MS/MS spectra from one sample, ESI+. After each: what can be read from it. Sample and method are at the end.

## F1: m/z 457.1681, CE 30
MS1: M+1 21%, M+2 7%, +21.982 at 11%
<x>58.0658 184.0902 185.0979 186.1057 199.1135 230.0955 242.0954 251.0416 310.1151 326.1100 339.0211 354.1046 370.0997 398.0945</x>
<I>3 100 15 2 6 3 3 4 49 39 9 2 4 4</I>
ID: Formula: undetermined. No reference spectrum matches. It comes off at 10.6 min.

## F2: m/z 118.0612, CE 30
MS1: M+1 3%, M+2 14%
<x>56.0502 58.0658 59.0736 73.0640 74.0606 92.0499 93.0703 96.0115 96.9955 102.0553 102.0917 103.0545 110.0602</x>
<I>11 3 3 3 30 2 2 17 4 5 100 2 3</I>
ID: Tentative composition C3H8N3O2+. Some main peaks are unassigned, so the spectrum may be mixed. It comes off at 10.6 min.

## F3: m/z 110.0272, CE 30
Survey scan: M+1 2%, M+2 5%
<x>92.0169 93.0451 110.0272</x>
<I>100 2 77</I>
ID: [M+H]+ of C2H7NO2S, probably Hypotaurine, NCCS(=O)O. Confidence 0.77. It comes off at 10.6 min.
Annotated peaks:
- 110.0272 precursor
- 92.0169 C2H6NOS+ (H2O lost)
Structure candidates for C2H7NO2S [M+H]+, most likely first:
- Hypotaurine, NCCS(=O)O: 77%
- not listed: 23%

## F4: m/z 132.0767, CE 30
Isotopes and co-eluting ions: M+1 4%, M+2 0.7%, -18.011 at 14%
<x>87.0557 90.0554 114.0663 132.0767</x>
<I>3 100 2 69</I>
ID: [M+H]+ of C4H9N3O2; a weak lead is Creatine, CN(CC(=O)O)C(=N)N or something close to it. Class: Carboxylic acids and derivatives. Confidence 0.54. It comes off at 10.6 min.
Annotated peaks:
- 132.0767 precursor
- 90.0554 C3H8NO2+ (CH2N2 lost)
Structure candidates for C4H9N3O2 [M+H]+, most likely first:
- Creatine, CN(CC(=O)O)C(=N)N: 43%
- not listed: 57%

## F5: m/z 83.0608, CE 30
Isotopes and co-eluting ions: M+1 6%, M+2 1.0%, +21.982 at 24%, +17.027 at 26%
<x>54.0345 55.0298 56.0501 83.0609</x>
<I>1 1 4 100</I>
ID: Tentative composition C4H7N2+. Class: Azoles. Confidence 0.83. It comes off at 10.6 min.
Annotated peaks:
- 83.0609 precursor
- 56.0501 C3H6N+ (HCN lost)
- 55.0298 C2H3N2+ (C2H4 lost)
- 54.0345 C3H4N+ (CH3N lost)
Structure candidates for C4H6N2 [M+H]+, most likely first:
- Fomepizole, Cc1cn[nH]c1: 32%
- 4-methylimidazole, Cc1cnc[nH]1: 12%
- 1-Methylimidazole, Cn1ccnc1: 4%
- 2-Methylimidazole, Cc1ncc[nH]1: 4%
- not listed: 48%

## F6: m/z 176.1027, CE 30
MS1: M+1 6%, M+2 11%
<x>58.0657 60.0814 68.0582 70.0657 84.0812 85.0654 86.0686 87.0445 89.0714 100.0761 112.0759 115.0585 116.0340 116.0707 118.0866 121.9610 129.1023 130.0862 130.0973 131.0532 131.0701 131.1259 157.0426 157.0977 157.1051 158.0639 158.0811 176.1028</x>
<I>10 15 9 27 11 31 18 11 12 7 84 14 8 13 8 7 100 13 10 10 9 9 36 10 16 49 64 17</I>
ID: Likely formula C6H13N3O3 ([M+H]+, ion C6H14N3O3+). It comes off at 10.6 min.

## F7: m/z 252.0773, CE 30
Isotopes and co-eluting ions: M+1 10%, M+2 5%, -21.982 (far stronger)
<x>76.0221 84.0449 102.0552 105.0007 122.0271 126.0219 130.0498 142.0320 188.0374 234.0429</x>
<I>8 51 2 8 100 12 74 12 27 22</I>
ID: [M+Na]+ of C9H15N3O2S, probably Ergothioneine, C[N+](C)(C)C(Cc1cnc([S-])[nH]1)C(=O)O. Class: Carboxylic acids and derivatives. Another ion of the same compound would help confirm this. Confidence 0.72. It comes off at 10.6 min.
Annotated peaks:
- 142.0320 C6H8NOS+ (C3H7N2NaO lost)
- 130.0498 C6H7N2Na+•
- 122.0271 C3H8NO2S+ (C6H7N2Na lost)
- 105.0007 C3H5O2S+ (C6H10N3Na lost)
- 84.0449 C4H6NO+ (C5H9N2NaOS lost)
- 76.0221 C2H6NS+ (C7H9N2NaO2 lost)

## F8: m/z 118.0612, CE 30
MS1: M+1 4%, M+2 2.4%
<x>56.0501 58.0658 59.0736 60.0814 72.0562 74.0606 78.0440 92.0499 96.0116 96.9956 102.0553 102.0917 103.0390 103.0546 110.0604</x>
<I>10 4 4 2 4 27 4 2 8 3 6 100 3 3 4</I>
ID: Tentative composition C3H8N3O2+. Some main peaks are unassigned, so the spectrum may be mixed. It comes off at 10.6 min.

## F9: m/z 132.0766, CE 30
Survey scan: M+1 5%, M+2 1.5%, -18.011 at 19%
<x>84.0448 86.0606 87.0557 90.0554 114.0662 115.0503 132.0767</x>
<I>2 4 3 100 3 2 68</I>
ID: [M+H]+ of C4H9N3O2; a weak lead is Creatine, CN(CC(=O)O)C(=N)N or something close to it. Class: Carboxylic acids and derivatives. Confidence 0.53. It comes off at 10.7 min.
Annotated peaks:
- 132.0767 precursor
- 90.0554 C3H8NO2+ (CH2N2 lost)
Structure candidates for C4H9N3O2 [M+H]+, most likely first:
- Creatine, CN(CC(=O)O)C(=N)N: 42%
- not listed: 58%

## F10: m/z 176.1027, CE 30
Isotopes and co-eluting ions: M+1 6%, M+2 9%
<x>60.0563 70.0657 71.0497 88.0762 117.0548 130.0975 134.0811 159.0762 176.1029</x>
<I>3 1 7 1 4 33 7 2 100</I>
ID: Tentatively 5-Guanidino-2-hydroxypentanoic acid, N=C(N)NCCCC(O)C(=O)O (C6H13N3O3, [M+H]+). Confidence 0.61. It comes off at 10.7 min.
Annotated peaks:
- 176.1029 precursor
- 159.0762 C6H11N2O3+ (NH3 lost)
- 134.0811 C5H12NO3+ (CH2N2 lost)
- 130.0975 C5H12N3O+ (CH2O2 lost)
- 117.0548 C5H9O3+ (CH5N3 lost)
- 71.0497 C4H7O+ (C2H7N3O2 lost)
Structure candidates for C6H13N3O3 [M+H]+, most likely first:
- 5-Guanidino-2-hydroxypentanoic acid, N=C(N)NCCCC(O)C(=O)O: 61%
- not listed: 39%

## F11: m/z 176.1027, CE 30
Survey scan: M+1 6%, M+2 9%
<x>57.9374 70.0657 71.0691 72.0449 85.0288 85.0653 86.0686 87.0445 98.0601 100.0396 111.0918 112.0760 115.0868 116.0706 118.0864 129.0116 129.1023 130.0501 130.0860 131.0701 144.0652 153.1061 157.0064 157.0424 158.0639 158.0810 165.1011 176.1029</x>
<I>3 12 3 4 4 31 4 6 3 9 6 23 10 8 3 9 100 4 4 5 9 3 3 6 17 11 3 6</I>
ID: Likely formula C6H13N3O3 ([M+H]+, ion C6H14N3O3+). It comes off at 10.7 min.

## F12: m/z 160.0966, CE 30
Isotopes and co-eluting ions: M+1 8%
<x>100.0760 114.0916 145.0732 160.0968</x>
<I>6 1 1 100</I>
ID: Likely formula C7H13NO3 ([M+H]+, ion C7H14NO3+). Confidence 0.83. It comes off at 10.7 min.
Annotated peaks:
- 160.0968 precursor
- 114.0916 C6H12NO+ (CH2O2 lost)
- 100.0760 C5H10NO+ (C2H4O2 lost)

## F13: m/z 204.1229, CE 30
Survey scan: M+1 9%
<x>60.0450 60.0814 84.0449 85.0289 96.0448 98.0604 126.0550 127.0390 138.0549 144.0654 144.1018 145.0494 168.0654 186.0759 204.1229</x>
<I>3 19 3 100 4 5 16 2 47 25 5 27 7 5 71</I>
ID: [M]+ of C9H18NO4; a weak lead is Acetylcarnitine, CC(=O)OC(CC(=O)O)C[N+](C)(C)C or something close to it. Class: Fatty Acyls. Confidence 0.58. It comes off at 10.7 min.
Annotated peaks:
- 204.1229 precursor
- 145.0494 C6H9O4+ (C3H9N lost)
- 144.1018 C7H14NO2+ (C2H4O2 lost)
- 144.0654 C6H10NO3+ (C3H8O lost)
- 138.0549 C7H8NO2+ (C2H10O2 lost)
- 126.0550 C6H8NO2+ (C3H10O2 lost)
- 98.0604 C5H8NO+ (C4H10O3 lost)
- 96.0448 C5H6NO+ (C4H12O3 lost)
- 85.0289 C4H5O2+ (C5H13NO2 lost)
- 60.0814 C3H10N+ (C6H8O4 lost)
Structure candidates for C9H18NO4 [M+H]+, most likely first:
- Acetylcarnitine, CC(=O)OC(CC(=O)O)C[N+](C)(C)C: 30%
- not listed: 70%

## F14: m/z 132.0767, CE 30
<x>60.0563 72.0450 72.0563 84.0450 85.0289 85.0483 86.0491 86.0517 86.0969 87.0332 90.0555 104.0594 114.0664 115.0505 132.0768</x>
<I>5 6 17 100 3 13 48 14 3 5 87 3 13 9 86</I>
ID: Composition C4H10N3O2+; not identified further. The spectrum may be mixed. It comes off at 10.7 min.

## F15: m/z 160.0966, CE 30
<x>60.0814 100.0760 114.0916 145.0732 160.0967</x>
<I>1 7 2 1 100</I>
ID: Likely formula C7H13NO3 ([M+H]+, ion C7H14NO3+). Confidence 0.83. It comes off at 10.7 min.
Annotated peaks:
- 160.0967 precursor
- 114.0916 C6H12NO+ (CH2O2 lost)
- 100.0760 C5H10NO+ (C2H4O2 lost)
- 60.0814 C3H10N+ (C4H4O3 lost)

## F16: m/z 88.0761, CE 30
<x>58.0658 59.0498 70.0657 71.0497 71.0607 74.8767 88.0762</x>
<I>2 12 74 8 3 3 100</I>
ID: Likely formula C4H9NO ([M+H]+, ion C4H10NO+). Confidence 0.86. It comes off at 10.8 min.
Annotated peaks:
- 88.0762 precursor
- 71.0497 C4H7O+ (NH3 lost)
- 70.0657 C4H8N+ (H2O lost)
- 59.0498 C3H7O+ (CH3N lost)
Structure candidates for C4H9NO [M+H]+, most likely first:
- 3-aminobut-3-en-2-ol, C=C(N)C(C)O: 12%
- 1-aminobut-3-en-1-ol, C=CCC(N)O: 4%
- 2-methylazetidin-2-ol, CC1(O)CCN1: 4%
- not listed: 80%

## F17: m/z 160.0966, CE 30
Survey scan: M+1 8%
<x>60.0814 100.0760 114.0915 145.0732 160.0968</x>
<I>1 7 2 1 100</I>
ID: Likely formula C7H13NO3 ([M+H]+, ion C7H14NO3+). Confidence 0.83. It comes off at 10.8 min.
Annotated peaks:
- 160.0968 precursor
- 114.0915 C6H12NO+ (CH2O2 lost)
- 100.0760 C5H10NO+ (C2H4O2 lost)
- 60.0814 C3H10N+ (C4H4O3 lost)

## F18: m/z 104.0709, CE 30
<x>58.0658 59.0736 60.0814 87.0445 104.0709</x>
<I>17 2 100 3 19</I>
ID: Likely formula C4H9NO2 ([M+H]+, ion C4H10NO2+). Confidence 0.74. The spectrum may be mixed. It comes off at 10.8 min.
Annotated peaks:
- 104.0709 precursor
- 60.0814 C3H10N+ (CO2 lost)
- 58.0658 C3H8N+ (CH2O2 lost)

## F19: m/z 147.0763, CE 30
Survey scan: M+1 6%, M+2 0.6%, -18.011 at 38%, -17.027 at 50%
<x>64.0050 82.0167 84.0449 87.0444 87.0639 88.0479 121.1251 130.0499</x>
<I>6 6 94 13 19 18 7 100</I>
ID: Tentatively Glutamine, NC(=O)CCC(N)C(=O)O (C5H10N2O3, [M+H]+). Class: Carboxylic acids and derivatives. Confidence 0.59. It comes off at 10.8 min.
Annotated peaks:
- 130.0499 C5H8NO3+ (NH3 lost)
- 87.0444 C4H7O2+ (CH4N2O lost)
- 84.0449 C4H6NO+ (CH5NO2 lost)
Structure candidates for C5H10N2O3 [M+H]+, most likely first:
- Glutamine, NC(=O)CCC(N)C(=O)O: 59%
- not listed: 41%

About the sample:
Source: Mus musculus
Acquired on: Thermo Q Exactive HF-X Orbitrap
Study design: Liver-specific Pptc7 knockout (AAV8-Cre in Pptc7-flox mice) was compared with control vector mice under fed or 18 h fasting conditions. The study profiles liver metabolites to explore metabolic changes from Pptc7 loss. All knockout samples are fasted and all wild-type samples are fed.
Genotype: wild type
Material: Liver
Extract: acetonitrile/methanol/water 4/4/2
Method: HILIC positive mode
Treatment: fed (control)
Project: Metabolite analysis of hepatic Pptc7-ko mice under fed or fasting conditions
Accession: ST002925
